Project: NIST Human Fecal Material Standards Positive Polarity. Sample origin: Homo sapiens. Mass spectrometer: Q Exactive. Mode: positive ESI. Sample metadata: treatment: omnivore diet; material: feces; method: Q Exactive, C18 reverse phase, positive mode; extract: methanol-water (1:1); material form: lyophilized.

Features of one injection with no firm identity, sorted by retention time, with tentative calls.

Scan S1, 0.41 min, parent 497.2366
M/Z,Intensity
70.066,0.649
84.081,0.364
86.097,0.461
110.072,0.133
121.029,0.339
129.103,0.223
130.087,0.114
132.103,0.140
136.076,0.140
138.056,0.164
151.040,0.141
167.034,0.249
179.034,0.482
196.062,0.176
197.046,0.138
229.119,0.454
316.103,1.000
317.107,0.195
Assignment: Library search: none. Candidate ion formulas, none certain: C21H33N6O8+ (96% of fragment height). Low-mass fragments fit 138.056 C7H8NO2+, 136.076 C8H10NO+, 132.103 C6H14NO2+, 130.087 C6H12NO2+, 129.103 C6H13N2O+, 110.072 C5H8N3+, 86.097 C5H12N+, 84.081 C5H10N+, 70.066 C4H8N+. Often a marker: 86.097 (leucine or isoleucine immonium), 84.081 (lysine or pipecolate immonium), 70.066 (proline immonium); isomers are possible.

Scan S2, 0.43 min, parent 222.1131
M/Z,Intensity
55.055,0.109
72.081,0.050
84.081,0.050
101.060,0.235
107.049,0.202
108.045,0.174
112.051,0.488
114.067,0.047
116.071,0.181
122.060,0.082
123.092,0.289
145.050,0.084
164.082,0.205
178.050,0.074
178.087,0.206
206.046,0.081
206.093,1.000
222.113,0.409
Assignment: Best ion formula, uncertain: C12H16NO3+.

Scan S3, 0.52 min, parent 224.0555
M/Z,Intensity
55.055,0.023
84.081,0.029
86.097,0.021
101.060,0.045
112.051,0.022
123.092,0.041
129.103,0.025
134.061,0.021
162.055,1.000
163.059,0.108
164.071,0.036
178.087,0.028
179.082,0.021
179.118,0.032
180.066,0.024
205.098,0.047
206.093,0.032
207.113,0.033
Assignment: Likely formula C10H9NO5 ([M+H]+, ion C10H10NO5+). Estimated probability 0.82.
Chance of each structure for C10H9NO5 [M+H]+: 0.10 2,3-dihydro-3,5-dihydroxy-2-oxo-3-indoleacetic acid, O=C(O)CC1(O)C(=O)Nc2ccc(O)cc21; 0.90 not listed
Assigned peaks: 162.055 C9H8NO2+

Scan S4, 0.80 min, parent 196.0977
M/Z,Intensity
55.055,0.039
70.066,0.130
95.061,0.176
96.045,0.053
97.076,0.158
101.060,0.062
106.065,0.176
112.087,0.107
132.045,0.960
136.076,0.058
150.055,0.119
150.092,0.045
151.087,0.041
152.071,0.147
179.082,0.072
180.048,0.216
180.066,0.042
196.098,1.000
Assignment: Best ion formula, uncertain: C10H14NO3+. Estimated probability 0.86.
Assigned peaks: 55.055 C4H7+; 70.066 C4H8N+; 96.045 C5H6NO+; 101.060 C5H9O2+; 106.065 C7H8N+; 132.045 C8H6NO+; 136.076 C8H10NO+; 150.055 C8H8NO2+; 150.092 C9H12NO+; 152.071 C8H10NO2+; 180.066 C9H10NO3+; 196.098 precursor

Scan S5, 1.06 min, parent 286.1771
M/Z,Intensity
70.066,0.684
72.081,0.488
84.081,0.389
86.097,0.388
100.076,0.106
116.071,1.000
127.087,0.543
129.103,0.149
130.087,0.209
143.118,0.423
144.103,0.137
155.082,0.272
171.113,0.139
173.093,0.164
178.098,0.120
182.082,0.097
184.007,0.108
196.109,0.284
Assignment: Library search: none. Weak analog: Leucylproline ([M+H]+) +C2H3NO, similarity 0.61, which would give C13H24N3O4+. Candidate ion formulas, none certain: C13H24N3O4+ (93% of fragment height). Low-mass fragments fit 173.093 C7H13N2O3+, 171.113 C8H15N2O2+, 155.082 C7H11N2O2+, 144.103 C7H14NO2+, 143.118 C7H15N2O+, 130.087 C6H12NO2+, 129.103 C6H13N2O+, 127.087 C6H11N2O+, 116.071 C5H10NO2+, 100.076 C5H10NO+, 86.097 C5H12N+, 84.081 C5H10N+, 72.081 C4H10N+, 70.066 C4H8N+. Often a marker: 86.097 (leucine or isoleucine immonium), 84.081 (lysine or pipecolate immonium), 70.066 (proline immonium); isomers are possible.

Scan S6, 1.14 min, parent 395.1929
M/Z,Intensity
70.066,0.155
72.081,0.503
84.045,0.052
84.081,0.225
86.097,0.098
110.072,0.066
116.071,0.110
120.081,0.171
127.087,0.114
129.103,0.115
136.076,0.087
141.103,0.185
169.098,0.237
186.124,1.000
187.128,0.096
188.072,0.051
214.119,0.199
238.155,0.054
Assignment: [M+H]+ of C18H26N4O6; a weak lead is Asn-Val-Tyr, CC(C)C(NC(=O)C(N)CC(N)=O)C(=O)NC(Cc1ccc(O)cc1)C(=O)O or something close to it. Estimated probability 0.52.
Chance of each structure for C18H26N4O6 [M+H]+: 0.52 Asn-Val-Tyr, CC(C)C(NC(=O)C(N)CC(N)=O)C(=O)NC(Cc1ccc(O)cc1)C(=O)O; 0.04 Val-Asn-Tyr, CC(C)C(N)C(=O)NC(CC(N)=O)C(=O)NC(Cc1ccc(O)cc1)C(=O)O; 0.44 not listed
Assigned peaks: 70.066 C4H8N+; 72.081 C4H10N+; 84.045 C4H6NO+; 84.081 C5H10N+; 86.097 C5H12N+; 110.072 C5H8N3+; 116.071 C5H10NO2+; 120.081 C8H10N+; 127.087 C6H11N2O+; 129.103 C6H13N2O+; 136.076 C8H10NO+; 141.103 C7H13N2O+; 169.098 C8H13N2O2+; 186.124 C8H16N3O2+; 188.072 C11H10NO2+; 214.119 C9H16N3O3+; 238.155 C12H20N3O2+

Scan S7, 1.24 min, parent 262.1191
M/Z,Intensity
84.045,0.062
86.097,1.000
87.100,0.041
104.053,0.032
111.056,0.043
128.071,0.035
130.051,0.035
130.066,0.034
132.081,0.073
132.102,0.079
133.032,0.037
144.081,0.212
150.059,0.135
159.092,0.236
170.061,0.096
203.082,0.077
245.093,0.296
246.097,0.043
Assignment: [M+H]+ of C13H15N3O3; probably Trp-gly, NC(Cc1c[nH]c2ccccc12)C(=O)NCC(=O)O or a near isomer. Estimated probability 0.77.
Chance of each structure for C13H15N3O3 [M+H]+: 0.77 Trp-gly, NC(Cc1c[nH]c2ccccc12)C(=O)NCC(=O)O; 0.23 not listed
Assigned peaks: 84.045 C4H6NO+; 86.097 C5H12N+; 111.056 C5H7N2O+; 132.081 C9H10N+; 144.081 C10H10N+; 159.092 C10H11N2+; 170.061 C11H8NO+; 203.082 C11H11N2O2+; 245.093 C13H13N2O3+

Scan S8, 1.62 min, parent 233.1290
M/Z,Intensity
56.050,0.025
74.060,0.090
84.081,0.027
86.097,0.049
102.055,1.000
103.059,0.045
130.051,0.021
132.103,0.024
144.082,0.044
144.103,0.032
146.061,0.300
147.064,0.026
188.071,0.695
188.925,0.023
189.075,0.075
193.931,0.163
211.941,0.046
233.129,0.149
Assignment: [M+H]+ of C13H16N2O2, probably 2-(dimethylamino)-3-(1H-indol-3-yl)propanoic acid, CN(C)C(Cc1c[nH]c2ccccc12)C(=O)O. Estimated probability 0.71.
Chance of each structure for C13H16N2O2 [M+H]+: 0.71 2-(dimethylamino)-3-(1H-indol-3-yl)propanoic acid, CN(C)C(Cc1c[nH]c2ccccc12)C(=O)O; 0.29 not listed
Assigned peaks: 74.060 C3H8NO+; 86.097 C5H12N+; 102.055 C4H8NO2+ (*C(C(=O)O)N(C)C); 144.082 C10H10N+; 146.061 C9H8NO+; 188.071 C11H10NO2+; 233.129 precursor
